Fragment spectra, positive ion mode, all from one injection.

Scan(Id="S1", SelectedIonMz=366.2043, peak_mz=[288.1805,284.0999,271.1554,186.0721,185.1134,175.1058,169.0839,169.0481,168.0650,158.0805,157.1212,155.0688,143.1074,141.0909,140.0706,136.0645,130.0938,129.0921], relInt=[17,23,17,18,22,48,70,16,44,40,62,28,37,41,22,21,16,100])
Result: By mass alone: 141.0909 C8H13O2+, 140.0706 C7H10NO2+. RT = 2.4 min

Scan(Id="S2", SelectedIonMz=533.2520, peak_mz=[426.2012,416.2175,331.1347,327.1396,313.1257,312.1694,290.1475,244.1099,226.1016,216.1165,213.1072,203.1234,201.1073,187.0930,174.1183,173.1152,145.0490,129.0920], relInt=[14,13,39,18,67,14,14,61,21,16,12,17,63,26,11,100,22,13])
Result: Unknown. RT = 2.4 min

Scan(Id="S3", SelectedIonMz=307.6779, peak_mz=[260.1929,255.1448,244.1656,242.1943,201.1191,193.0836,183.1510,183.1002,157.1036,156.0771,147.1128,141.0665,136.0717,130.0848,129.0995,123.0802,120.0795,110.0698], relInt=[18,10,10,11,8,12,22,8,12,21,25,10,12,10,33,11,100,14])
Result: No confident match or formula. RT = 2.5 min

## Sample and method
Organism: Homo sapiens
MS platform: maXis
Sample: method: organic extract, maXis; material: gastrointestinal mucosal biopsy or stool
Data set: Human dataset
Tags: Human, Gastrointestinal tract
Accession: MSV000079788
